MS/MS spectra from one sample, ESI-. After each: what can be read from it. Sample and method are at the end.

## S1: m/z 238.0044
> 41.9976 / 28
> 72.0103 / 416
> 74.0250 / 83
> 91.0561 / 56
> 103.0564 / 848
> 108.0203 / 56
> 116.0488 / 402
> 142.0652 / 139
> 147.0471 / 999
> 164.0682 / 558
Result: Low-mass fragments fit 74.0250 C2H4NO2-, 72.0103 C2H2NO2-. No confident formula. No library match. Retention time: 248 s.

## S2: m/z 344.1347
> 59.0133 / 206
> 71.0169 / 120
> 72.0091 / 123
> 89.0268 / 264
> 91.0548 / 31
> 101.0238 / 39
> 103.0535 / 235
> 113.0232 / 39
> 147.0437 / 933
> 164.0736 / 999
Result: Composition C15H22NO8-; not identified further. Confidence 0.97. Retention time: 248 s.
Fragment ions: m/z 59.0133 C2H3O2- | m/z 72.0091 C2H2NO2- | m/z 147.0437 C9H7O2- (loss of C6H15NO6)
Possible structures for C15H23NO8 [M-H]- (probability): NC(Cc1ccccc1)C(=O)OC(O)C(O)C(O)C(O)C(O)CO: 0.34 | O=C(O)C(Cc1ccccc1)NC(O)C(O)C(O)C(O)C(O)CO: 0.08 | not listed: 0.58

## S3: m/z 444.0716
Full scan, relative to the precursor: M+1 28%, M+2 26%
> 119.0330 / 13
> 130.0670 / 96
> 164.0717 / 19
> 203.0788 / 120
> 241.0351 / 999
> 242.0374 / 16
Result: Low-mass fragments fit 130.0670 C9H8N-. Candidate ion formulas, none certain: C24H14NO8-, score 0.72. If right, neutral C24H15NO8, [M-H]-. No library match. Retention time: 248 s.

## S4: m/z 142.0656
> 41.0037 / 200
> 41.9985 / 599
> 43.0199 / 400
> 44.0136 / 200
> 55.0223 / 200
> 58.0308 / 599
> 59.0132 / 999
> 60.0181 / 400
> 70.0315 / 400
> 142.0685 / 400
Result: Best ion formula, uncertain: C10H8N-. Possibly formed in the source. Some main peaks are unassigned, so the spectrum may be mixed. Retention time: 249 s.

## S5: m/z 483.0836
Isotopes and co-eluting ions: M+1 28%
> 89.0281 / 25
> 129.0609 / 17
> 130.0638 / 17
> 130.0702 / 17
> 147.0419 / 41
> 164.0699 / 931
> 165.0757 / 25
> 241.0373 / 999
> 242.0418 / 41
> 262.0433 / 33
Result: The ion at 241.0373 would be the monomer if this is a proton-bound dimer. Candidate ion formulas, none certain: C26H15N2O8-, score 0.08. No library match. Retention time: 249 s.

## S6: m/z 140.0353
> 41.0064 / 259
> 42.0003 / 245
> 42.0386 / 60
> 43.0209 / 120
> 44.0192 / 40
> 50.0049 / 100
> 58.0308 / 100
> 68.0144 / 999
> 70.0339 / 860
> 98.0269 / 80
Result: Ion C6H6NO3-, likely [M-H]- of C6H7NO3; structure open. Some main peaks are unassigned, so the spectrum may be mixed. Retention time: 250 s.

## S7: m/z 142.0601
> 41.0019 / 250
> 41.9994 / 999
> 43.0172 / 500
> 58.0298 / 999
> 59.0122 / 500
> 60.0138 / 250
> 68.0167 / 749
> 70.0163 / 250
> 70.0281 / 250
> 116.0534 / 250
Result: Low-mass fragments fit 58.0298 C2H4NO-, 41.0019 C2HO-. No confident formula. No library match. Retention time: 250 s.

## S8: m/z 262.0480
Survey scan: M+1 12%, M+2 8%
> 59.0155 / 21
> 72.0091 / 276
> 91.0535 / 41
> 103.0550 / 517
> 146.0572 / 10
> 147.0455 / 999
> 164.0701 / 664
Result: Mass differences fit H3PO4 to 164.0701. Candidate ion formulas, none certain: C9H13NO6P-, score 0.84; C10H13ClNO5-, score 0.14. If right, neutral C9H14NO6P, [M-H]-. If C9H13NO6P-: main product ions: 164.0701 C9H10NO2-, 103.0550 C8H7-, 72.0091 C2H2NO2-. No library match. Retention time: 251 s.

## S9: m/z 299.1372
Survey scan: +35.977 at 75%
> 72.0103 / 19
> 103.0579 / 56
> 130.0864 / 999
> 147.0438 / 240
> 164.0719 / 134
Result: Candidate ion formulas, none certain: C17H19N2O3-, score 0.11. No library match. Retention time: 251 s.

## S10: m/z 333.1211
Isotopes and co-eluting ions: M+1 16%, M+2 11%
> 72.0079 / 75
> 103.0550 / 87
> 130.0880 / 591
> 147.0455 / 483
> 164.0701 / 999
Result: Low-mass fragments fit 72.0079 C2H2NO2-. Candidate ion formulas, none certain: C13H22N2O6P-, score 0.31. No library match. Retention time: 251 s.

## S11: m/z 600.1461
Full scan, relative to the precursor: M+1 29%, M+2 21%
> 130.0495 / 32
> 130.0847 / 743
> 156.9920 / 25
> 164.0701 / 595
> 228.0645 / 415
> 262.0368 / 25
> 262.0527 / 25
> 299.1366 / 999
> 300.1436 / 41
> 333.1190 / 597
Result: No confident formula. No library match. Retention time: 253 s.

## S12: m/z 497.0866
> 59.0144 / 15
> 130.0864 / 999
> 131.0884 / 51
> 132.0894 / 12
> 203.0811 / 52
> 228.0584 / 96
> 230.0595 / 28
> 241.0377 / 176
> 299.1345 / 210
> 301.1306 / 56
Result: Candidate ion formulas, none certain: C20H21N2O11S-, score 0.32. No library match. Retention time: 254 s.

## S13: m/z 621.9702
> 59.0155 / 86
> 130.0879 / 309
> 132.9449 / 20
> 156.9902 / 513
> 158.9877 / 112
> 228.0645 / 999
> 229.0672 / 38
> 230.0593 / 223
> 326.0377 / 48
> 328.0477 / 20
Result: Candidate ion formulas, none certain: C19H13NO21P-, score 0.08. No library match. Retention time: 255 s.

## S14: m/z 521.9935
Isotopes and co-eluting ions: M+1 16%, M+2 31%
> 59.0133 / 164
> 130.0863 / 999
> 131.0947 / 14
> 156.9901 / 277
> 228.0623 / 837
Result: Low-mass fragments fit 59.0133 C2H3O2-. Candidate ion formulas, none certain: C16H13NO17P-, score 0.08. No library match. Retention time: 256 s.

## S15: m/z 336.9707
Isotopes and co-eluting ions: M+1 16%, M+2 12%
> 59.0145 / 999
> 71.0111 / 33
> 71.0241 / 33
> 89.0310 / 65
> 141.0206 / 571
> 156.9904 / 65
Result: Probably not a sample metabolite as such: salt cluster ion, C8H12O8NaK2-. Confidence 0.82. Retention time: 260 s.

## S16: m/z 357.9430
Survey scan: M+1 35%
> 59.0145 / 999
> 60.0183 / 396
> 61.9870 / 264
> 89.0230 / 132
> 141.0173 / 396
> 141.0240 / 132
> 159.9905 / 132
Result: Low-mass fragments fit 89.0230 C3H5O3-, 59.0145 C2H3O2-. No confident formula. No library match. Retention time: 260 s.

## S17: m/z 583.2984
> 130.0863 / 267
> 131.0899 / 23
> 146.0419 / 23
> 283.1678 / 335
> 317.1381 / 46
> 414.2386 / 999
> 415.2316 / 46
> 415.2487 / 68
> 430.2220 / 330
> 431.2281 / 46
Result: Candidate ion formulas, none certain: C27H43N4O10-, score 0.08. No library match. Retention time: 264 s.

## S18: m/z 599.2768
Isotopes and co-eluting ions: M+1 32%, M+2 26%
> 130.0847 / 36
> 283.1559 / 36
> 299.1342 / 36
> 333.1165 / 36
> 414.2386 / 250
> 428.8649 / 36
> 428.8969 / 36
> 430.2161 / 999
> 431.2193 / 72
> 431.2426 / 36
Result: Candidate ion formulas, none certain: C23H43N4O14-, score 0.08. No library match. Retention time: 264 s.

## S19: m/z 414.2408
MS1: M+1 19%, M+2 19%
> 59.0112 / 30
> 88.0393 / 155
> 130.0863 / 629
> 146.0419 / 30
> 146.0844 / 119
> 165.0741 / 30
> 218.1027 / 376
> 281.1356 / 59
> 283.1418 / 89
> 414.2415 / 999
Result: Tentatively CCC(C)C(NC(=O)C1(c2ccccc2)CCN(C(=O)C2CCCN2)CC1)C(=O)O or a related isomer (C23H33N3O4, [M-H]-). This scan alone may not settle the call. Confidence 0.65. Retention time: 265 s.
Fragment ions: m/z 88.0393 C3H6NO2- | m/z 130.0863 C6H12NO2- | m/z 281.1356 C22H17- (loss of CH15N3O4) | m/z 414.2415 C23H32N3O4- precursor
Possible structures for C23H33N3O4 [M-H]- (probability): CCC(C)C(NC(=O)C1(c2ccccc2)CCN(C(=O)C2CCCN2)CC1)C(=O)O: 0.65 | not listed: 0.35

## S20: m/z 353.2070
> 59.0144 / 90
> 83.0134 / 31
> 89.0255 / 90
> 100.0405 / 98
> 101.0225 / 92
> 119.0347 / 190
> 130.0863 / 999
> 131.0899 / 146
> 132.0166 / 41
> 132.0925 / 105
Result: Low-mass fragments fit 100.0405 C4H6NO2-, 59.0144 C2H3O2-. Candidate ion formulas, none certain: C18H29N2O5-, score 0.47. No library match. Retention time: 266 s.

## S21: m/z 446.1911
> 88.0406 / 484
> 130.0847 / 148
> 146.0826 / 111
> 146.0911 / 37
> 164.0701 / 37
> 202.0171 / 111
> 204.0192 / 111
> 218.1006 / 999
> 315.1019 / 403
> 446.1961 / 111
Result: Low-mass fragments fit 146.0826 C6H12NO3-, 88.0406 C3H6NO2-. No confident formula. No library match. Retention time: 266 s.

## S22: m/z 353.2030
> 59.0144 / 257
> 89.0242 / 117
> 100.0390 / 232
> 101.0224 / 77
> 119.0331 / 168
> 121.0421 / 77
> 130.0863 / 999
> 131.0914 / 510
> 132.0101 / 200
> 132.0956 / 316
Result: Low-mass fragments fit 89.0242 C3H5O3-, 59.0144 C2H3O2-. No confident formula. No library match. Retention time: 267 s.

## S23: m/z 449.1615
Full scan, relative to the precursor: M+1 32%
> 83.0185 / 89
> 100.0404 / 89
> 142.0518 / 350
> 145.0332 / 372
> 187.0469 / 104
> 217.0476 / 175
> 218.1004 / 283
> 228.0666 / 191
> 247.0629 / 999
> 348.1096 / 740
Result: Low-mass fragments fit 100.0404 C4H6NO2-. Candidate ion formulas, none certain: C22H24F3N4OS-, score 0.40. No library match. Retention time: 268 s.

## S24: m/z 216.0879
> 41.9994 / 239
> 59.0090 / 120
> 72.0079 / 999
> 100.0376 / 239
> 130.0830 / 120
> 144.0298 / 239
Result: Ion C9H14NO5-, likely [M-H]- of C9H15NO5; structure open. Class: Carboxylic acids and derivatives. Confidence 0.88. Retention time: 269 s.
Fragment ions: m/z 41.9994 CNO- (loss of C8H14O4) | m/z 72.0079 C2H2NO2- (loss of C7H12O3) | m/z 144.0298 C5H6NO4- (loss of C4H8O)

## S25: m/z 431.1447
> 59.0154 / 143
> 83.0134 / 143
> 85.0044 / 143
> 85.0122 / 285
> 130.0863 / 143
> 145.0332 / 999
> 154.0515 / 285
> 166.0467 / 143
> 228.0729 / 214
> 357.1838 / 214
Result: Candidate ion formulas, none certain: C22H24FN2O4S-, score 0.09. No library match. Retention time: 269 s.

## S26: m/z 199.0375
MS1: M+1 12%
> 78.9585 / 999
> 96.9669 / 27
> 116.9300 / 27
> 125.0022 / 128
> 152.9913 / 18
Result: Best ion formula, uncertain: C5H12O6P-. Confidence 0.87. Retention time: 269 s.
Fragment ions: m/z 78.9585 O3P- (loss of C5H12O3) | m/z 125.0022 C2H6O4P- (loss of C3H6O2)

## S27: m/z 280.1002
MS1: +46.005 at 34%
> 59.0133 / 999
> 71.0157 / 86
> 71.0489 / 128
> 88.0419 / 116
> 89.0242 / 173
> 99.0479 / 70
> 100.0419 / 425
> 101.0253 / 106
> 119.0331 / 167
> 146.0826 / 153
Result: Low-mass fragments fit 146.0826 C6H12NO3-, 89.0242 C3H5O3-, 59.0133 C2H3O2-. No confident formula. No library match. Retention time: 269 s.

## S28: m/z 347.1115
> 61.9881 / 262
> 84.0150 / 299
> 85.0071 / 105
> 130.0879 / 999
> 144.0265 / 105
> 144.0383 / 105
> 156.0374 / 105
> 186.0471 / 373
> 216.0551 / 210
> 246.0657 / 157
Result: No confident formula. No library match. Retention time: 269 s.

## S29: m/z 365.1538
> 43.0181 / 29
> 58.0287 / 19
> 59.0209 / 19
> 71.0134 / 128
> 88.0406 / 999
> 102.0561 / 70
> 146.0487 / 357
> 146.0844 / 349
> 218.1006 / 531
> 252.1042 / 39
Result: Low-mass fragments fit 102.0561 C4H8NO2-, 88.0406 C3H6NO2-, 71.0134 C3H3O2-. Candidate ion formulas, none certain: C18H25N2O4S-, score 0.39. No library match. Retention time: 269 s.

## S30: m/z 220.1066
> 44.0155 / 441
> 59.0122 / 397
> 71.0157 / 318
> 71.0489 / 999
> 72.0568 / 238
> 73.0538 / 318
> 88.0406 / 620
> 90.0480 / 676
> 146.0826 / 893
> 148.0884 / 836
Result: Low-mass fragments fit 146.0826 C6H12NO3-, 88.0406 C3H6NO2-. No confident formula. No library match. Retention time: 270 s.

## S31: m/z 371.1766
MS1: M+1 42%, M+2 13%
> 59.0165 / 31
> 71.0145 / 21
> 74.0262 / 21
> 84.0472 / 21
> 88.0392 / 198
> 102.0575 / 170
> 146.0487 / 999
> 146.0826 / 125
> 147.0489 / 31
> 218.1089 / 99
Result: Low-mass fragments fit 146.0826 C6H12NO3-, 88.0392 C3H6NO2-. Candidate ion formulas, none certain: C21H24FN2O3-, score 0.12. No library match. Retention time: 270 s.

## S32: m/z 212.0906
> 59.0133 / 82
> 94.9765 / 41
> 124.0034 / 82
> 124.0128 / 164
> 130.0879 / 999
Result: Low-mass fragments fit 59.0133 C2H3O2-. Candidate ion formulas, none certain: C10H14NO4-, score 0.20. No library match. Retention time: 271 s.

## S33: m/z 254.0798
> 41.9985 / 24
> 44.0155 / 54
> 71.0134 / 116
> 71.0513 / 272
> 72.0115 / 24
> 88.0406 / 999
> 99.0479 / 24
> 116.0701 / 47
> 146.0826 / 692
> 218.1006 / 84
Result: Likely pantothenic acid, CC(C)(CO)C(O)C(=O)NCCC(=O)O (C9H17NO5, [M+Cl]-). Class: Organooxygen compounds. Confidence 0.84. Retention time: 271 s.
Fragment ions: m/z 44.0155 CH2NO- | m/z 71.0134 C3H3O2- (loss of C6H14ClNO3) | m/z 71.0513 C4H7O- (piece *C(C)(C)CO) | m/z 88.0406 C3H6NO2- (loss of C6H11ClO3) | m/z 146.0826 C6H12NO3- (piece *NC(=O)C(O)C(C)(C)CO)
Possible structures for C9H17NO5 [M+Cl]- (probability): pantothenic acid, CC(C)(CO)C(O)C(=O)NCCC(=O)O: 0.84 | not listed: 0.16

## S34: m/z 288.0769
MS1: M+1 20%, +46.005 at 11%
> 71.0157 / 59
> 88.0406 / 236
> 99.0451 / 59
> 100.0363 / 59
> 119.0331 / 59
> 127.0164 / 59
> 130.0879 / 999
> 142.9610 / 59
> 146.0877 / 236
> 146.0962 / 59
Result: Low-mass fragments fit 88.0406 C3H6NO2-. No confident formula. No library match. Retention time: 271 s.

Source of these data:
Organism: Homo sapiens
Instrument: ABI Sciex 6600 TripleTOF
Preparation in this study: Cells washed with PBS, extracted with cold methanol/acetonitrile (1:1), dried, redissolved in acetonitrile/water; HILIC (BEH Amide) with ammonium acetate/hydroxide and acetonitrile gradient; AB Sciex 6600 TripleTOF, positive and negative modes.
Material: Cultured cells
Genotype: wild type
Strain: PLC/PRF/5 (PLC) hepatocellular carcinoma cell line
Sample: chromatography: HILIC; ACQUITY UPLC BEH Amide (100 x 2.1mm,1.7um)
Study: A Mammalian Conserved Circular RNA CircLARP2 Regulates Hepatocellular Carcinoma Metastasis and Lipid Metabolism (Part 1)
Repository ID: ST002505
